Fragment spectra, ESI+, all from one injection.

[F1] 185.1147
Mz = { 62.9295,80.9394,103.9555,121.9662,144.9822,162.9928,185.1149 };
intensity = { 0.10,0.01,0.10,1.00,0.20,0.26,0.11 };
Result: Likely inorganic or metal-containing ion. Estimated probability 0.80. It comes off at 4.2 min.

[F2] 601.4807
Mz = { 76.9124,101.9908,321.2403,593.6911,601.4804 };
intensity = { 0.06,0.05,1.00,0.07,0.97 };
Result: Tentative composition C36H66NaO5+. Estimated probability 0.77. It comes off at 3.7 min.
Peaks:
- 321.2403 C18H34NaO3+
- 601.4804 C36H66NaO5+ precursor

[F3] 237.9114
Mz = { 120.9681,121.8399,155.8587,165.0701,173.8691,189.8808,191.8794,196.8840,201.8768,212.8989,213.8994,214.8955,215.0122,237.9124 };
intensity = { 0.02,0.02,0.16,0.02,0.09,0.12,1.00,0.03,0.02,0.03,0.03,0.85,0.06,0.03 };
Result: Likely inorganic or metal-containing ion. Estimated probability 0.80. It comes off at 4.3 min.

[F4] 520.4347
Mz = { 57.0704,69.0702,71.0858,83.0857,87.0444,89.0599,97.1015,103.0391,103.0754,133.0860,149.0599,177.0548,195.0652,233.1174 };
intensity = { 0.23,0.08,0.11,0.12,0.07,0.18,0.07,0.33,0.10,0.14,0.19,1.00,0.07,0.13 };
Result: Ion C32H58NO4+, likely [M+NH4]+ of C32H54O4; structure open. This scan alone may not settle the call. Estimated probability 0.75. It comes off at 3.7 min.
Peaks:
- 57.0704 C4H9+
- 69.0702 C5H9+
- 71.0858 C5H11+
- 83.0857 C6H11+
- 87.0444 C4H7O2+
- 97.1015 C7H13+
- 103.0391 C4H7O3+
- 103.0754 C5H11O2+
- 149.0599 C9H9O2+
- 177.0548 C10H9O3+
- 195.0652 C10H11O4+
- 233.1174 C14H17O3+

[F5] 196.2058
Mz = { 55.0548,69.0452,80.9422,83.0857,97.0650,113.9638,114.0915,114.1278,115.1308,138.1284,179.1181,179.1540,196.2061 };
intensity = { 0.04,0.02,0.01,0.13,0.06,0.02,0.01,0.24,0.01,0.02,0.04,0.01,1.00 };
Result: Likely N,N-Dicyclohexylmethylamine, CN(C1CCCCC1)C1CCCCC1 or a close isomer (C13H25N, [M+H]+). Class: Organonitrogen compounds. Estimated probability 0.76. It comes off at 3.6 min.
Peaks:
- 55.0548 C4H7+
- 83.0857 C6H11+
- 114.1278 C7H16N+
- 138.1284 C9H16N+
- 196.2061 C13H26N+ precursor
Possible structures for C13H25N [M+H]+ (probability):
- N,N-Dicyclohexylmethylamine, CN(C1CCCCC1)C1CCCCC1 (0.29)
- N-hept-6-enylcyclohexanamine, C=CCCCCCNC1CCCCC1 (0.07)
- not listed (0.64)

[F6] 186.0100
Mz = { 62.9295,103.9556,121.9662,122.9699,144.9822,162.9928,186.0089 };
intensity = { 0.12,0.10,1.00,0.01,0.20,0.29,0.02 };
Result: Likely inorganic or metal-containing ion. Estimated probability 0.80. It comes off at 3.9 min.

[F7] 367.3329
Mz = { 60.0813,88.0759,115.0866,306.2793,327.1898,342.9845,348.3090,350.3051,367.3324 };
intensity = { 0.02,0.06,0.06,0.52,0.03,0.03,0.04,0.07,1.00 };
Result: [M+H]+ of C22H42N2O2; a weak lead is N-[2-(2-hydroxyethylamino)ethyl]octadeca-9,12-dienamide, CCCCCC=CCC=CCCCCCCCC(=O)NCCNCCO or something close to it. Class: Carboximidic acids and derivatives. Estimated probability 0.52. It comes off at 5.1 min.
Peaks:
- 60.0813 C3H10N+
- 88.0759 C4H10NO+
- 115.0866 C5H11N2O+
- 306.2793 C20H36NO+
- 350.3051 C22H40NO2+
- 367.3324 C22H43N2O2+ precursor
Possible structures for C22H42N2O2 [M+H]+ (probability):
- N-[2-(2-hydroxyethylamino)ethyl]octadeca-9,12-dienamide, CCCCCC=CCC=CCCCCCCCC(=O)NCCNCCO (0.30)
- not listed (0.70)

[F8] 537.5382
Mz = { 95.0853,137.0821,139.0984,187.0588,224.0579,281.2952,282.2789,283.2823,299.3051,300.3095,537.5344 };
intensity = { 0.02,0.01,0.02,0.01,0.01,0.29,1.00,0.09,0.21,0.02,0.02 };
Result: [M+H]+ of C34H68N2O2; a weak lead is N-[2-(hexadecanoylamino)ethyl]hexadecanamide, CCCCCCCCCCCCCCCC(=O)NCCNC(=O)CCCCCCCCCCCCCCC or something close to it. Estimated probability 0.51. It comes off at 5.3 min.
Peaks:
- 281.2952 C18H37N2+
- 282.2789 C18H36NO+
- 299.3051 C18H39N2O+
- 537.5344 C34H69N2O2+ precursor
Possible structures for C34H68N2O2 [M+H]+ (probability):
- N-[2-(hexadecanoylamino)ethyl]hexadecanamide, CCCCCCCCCCCCCCCC(=O)NCCNC(=O)CCCCCCCCCCCCCCC (0.40)
- not listed (0.60)

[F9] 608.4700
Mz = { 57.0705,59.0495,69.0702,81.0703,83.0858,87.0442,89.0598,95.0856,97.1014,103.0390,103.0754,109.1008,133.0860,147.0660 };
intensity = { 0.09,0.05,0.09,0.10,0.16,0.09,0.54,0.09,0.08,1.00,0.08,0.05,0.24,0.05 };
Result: Tentative composition C32H66NO9+. Estimated probability 0.71. It comes off at 3.8 min.
Peaks:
- 57.0705 C4H9+
- 59.0495 C3H7O+
- 69.0702 C5H9+
- 81.0703 C6H9+
- 83.0858 C6H11+
- 87.0442 C4H7O2+
- 95.0856 C7H11+
- 97.1014 C7H13+
- 103.0390 C4H7O3+
- 103.0754 C5H11O2+
- 109.1008 C8H13+
- 147.0660 C6H11O4+
Possible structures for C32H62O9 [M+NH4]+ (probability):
- CCCCCCCCC=CCCCCCCCCOCCOCCOCCOCCOCCOCCOCC(=O)O (in silico) (0.21)
- not listed (0.79)

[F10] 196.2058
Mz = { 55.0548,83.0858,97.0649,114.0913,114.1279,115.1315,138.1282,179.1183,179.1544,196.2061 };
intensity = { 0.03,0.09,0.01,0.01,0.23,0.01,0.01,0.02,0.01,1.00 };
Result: Likely N,N-Dicyclohexylmethylamine, CN(C1CCCCC1)C1CCCCC1 or a close isomer (C13H25N, [M+H]+). Class: Organonitrogen compounds. Estimated probability 0.78. It comes off at 4.1 min.
Peaks:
- 55.0548 C4H7+
- 83.0858 C6H11+
- 114.1279 C7H16N+
- 196.2061 C13H26N+ precursor
Possible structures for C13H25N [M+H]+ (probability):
- N,N-Dicyclohexylmethylamine, CN(C1CCCCC1)C1CCCCC1 (0.30)
- N-hept-6-enylcyclohexanamine, C=CCCCCCNC1CCCCC1 (0.07)
- not listed (0.63)

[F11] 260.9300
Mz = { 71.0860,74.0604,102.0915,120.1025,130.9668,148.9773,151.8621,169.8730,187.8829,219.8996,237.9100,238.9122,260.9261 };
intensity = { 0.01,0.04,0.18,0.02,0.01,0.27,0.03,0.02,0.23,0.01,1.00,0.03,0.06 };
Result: Likely inorganic or metal-containing ion. Estimated probability 0.80. It comes off at 4.1 min.

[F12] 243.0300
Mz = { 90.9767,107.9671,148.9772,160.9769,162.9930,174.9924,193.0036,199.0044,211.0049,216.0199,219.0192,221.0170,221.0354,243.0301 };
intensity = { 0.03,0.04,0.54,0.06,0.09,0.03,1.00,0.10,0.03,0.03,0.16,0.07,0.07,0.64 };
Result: Likely metal adduct ion. Estimated probability 0.58. It comes off at 4.7 min.

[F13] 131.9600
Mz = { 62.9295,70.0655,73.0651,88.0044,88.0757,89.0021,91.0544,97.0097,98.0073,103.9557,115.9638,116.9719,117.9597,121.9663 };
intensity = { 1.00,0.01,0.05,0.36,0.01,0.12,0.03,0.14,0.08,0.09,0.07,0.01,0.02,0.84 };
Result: Likely inorganic or metal-containing ion. Estimated probability 0.80. It comes off at 3.6 min.

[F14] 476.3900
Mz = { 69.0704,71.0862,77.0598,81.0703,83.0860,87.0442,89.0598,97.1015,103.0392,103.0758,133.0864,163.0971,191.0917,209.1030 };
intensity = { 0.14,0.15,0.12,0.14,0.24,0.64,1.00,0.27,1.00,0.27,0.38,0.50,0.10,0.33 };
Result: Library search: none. No confident formula. Fragments with one fitting formula: 133.0864 C6H13O3+, 103.0758 C5H11O2+, 103.0392 C4H7O3+, 97.1015 C7H13+, 89.0598 C4H9O2+, 87.0442 C4H7O2+, 83.0860 C6H11+, 81.0703 C6H9+, 77.0598 C3H9O2+, 71.0862 C5H11+, 69.0704 C5H9+. It comes off at 3.8 min.

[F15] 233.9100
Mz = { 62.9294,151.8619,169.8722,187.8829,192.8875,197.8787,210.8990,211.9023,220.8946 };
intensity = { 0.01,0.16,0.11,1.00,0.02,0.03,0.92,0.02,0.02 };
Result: Likely inorganic or metal-containing ion. Estimated probability 0.80. It comes off at 3.9 min.

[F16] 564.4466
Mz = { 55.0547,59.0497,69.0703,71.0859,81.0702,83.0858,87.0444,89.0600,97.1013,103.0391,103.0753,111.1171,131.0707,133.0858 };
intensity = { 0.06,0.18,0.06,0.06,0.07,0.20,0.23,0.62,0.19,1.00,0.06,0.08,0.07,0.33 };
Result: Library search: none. Formula candidates: C30H62NO8+ 0.83. Top candidate: [M+NH4]+ of C30H58O8. If C30H62NO8+: fragments: 131.0707 C6H11O3+, 111.1171 C8H15+, 103.0753 C5H11O2+, 103.0391 C4H7O3+, 97.1013 C7H13+, 87.0444 C4H7O2+, 83.0858 C6H11+, 81.0702 C6H9+, 71.0859 C5H11+, 69.0703 C5H9+, 59.0497 C3H7O+, 55.0547 C4H7+. It comes off at 3.8 min.

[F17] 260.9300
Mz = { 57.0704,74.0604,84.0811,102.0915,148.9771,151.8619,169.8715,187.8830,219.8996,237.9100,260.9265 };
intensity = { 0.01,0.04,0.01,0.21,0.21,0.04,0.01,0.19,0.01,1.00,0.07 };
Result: Likely inorganic or metal-containing ion. Estimated probability 0.80. It comes off at 5.3 min.

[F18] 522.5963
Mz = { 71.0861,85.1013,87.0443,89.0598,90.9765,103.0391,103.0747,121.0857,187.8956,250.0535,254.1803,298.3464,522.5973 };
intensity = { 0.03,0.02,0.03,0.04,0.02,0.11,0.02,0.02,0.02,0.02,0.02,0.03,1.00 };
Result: Tentative composition C36H76N+. It comes off at 3.8 min.

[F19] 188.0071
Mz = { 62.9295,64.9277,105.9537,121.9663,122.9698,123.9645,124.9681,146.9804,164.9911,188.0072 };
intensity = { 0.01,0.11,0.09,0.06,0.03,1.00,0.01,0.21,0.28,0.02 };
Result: Likely inorganic or metal-containing ion. Estimated probability 0.80. It comes off at 5.3 min.

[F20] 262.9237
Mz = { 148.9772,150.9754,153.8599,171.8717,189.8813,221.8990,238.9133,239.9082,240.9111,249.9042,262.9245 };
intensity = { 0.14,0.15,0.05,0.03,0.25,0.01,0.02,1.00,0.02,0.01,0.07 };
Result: Likely inorganic or metal-containing ion. Estimated probability 0.80. It comes off at 4.7 min.

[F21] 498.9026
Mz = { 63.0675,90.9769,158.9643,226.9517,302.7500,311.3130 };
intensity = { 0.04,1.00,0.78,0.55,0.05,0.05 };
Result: Reads as salt cluster ion (C7H3O10F6Na6+). Estimated probability 0.96. It comes off at 4.8 min.

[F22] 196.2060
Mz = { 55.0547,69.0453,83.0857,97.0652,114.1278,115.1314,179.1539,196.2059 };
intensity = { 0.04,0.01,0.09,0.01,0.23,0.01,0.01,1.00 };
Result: Likely N,N-Dicyclohexylmethylamine, CN(C1CCCCC1)C1CCCCC1 or a close isomer (C13H25N, [M+H]+). Class: Organonitrogen compounds. Estimated probability 0.79. It comes off at 4.6 min.
Peaks:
- 55.0547 C4H7+
- 83.0857 C6H11+
- 114.1278 C7H16N+
- 196.2059 C13H26N+ precursor
Possible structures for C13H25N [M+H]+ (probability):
- N,N-Dicyclohexylmethylamine, CN(C1CCCCC1)C1CCCCC1 (0.30)
- N-hept-6-enylcyclohexanamine, C=CCCCCCNC1CCCCC1 (0.07)
- not listed (0.63)

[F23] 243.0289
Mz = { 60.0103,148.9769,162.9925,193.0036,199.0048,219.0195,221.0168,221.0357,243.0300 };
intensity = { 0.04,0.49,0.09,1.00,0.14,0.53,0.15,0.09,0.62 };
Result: Likely metal adduct ion. Estimated probability 0.58. It comes off at 3.7 min.

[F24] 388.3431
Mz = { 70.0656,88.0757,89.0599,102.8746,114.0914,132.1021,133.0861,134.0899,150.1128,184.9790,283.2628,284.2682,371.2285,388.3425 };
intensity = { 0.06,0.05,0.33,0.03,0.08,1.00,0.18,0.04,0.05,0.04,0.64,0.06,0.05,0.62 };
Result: [M+H]+ of C22H45NO4; a weak lead is 2-[bis(2-hydroxyethyl)amino]ethyl hexadecanoate, CCCCCCCCCCCCCCCC(=O)OCCN(CCO)CCO or something close to it. Estimated probability 0.52. It comes off at 5.5 min.
Peaks:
- 70.0656 C4H8N+
- 88.0757 C4H10NO+
- 114.0914 C6H12NO+
- 132.1021 C6H14NO2+
- 150.1128 C6H16NO3+
- 283.2628 C18H35O2+
- 388.3425 C22H46NO4+ precursor
Possible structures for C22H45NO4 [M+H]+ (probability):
- 2-[bis(2-hydroxyethyl)amino]ethyl hexadecanoate, CCCCCCCCCCCCCCCC(=O)OCCN(CCO)CCO (0.40)
- not listed (0.60)

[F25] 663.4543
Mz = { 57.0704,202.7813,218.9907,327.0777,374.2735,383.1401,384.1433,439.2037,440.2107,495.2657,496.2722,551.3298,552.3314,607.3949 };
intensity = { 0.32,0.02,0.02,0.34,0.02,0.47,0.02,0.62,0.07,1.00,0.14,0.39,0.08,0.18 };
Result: Likely Tris(2,4-di-tert-butylphenyl)phosphate, CC(C)(C)c1ccc(OP(=O)(Oc2ccc(C(C)(C)C)cc2C(C)(C)C)Oc2ccc(C(C)(C)C)cc2C(C)(C)C)c(C(C)(C)C)c1 or a close isomer (C42H63O4P, [M+H]+). Class: Organic phosphoric acids and derivatives. Estimated probability 0.73. It comes off at 4.1 min.
Peaks:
- 57.0704 C4H9+
- 327.0777 C18H16O4P+
- 383.1401 C22H24O4P+
- 439.2037 C26H32O4P+
- 495.2657 C30H40O4P+
- 496.2722 C30H41O4P+•
- 551.3298 C34H48O4P+
Possible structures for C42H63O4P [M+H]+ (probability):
- Tris(2,4-di-tert-butylphenyl)phosphate, CC(C)(C)c1ccc(OP(=O)(Oc2ccc(C(C)(C)C)cc2C(C)(C)C)Oc2ccc(C(C)(C)C)cc2C(C)(C)C)c(C(C)(C)C)c1 (0.41)
- not listed (0.59)

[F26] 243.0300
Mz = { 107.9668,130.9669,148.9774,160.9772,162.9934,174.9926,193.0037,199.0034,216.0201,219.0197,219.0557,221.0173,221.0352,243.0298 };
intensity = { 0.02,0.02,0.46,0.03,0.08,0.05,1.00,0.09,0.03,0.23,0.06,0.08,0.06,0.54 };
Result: Likely metal adduct ion. Estimated probability 0.58. It comes off at 4.2 min.

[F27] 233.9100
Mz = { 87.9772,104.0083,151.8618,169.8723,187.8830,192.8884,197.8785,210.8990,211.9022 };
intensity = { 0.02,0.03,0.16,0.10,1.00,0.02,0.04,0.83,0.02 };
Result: Likely inorganic or metal-containing ion. Estimated probability 0.80. It comes off at 5.0 min.

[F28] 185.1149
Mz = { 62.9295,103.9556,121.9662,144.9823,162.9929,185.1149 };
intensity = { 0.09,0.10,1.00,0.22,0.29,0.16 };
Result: Likely inorganic or metal-containing ion. Estimated probability 0.80. It comes off at 4.7 min.

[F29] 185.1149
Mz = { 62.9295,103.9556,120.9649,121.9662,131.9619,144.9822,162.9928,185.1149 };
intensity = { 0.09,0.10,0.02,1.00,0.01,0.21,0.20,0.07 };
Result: Likely inorganic or metal-containing ion. Estimated probability 0.80. It comes off at 3.7 min.

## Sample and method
Mass spectrometer: Q Exactive
Run type: blank
Dataset: ONR Primary - Rat - fecal
Keywords: ONR, Stool, metabolomics, sleep, GNPS
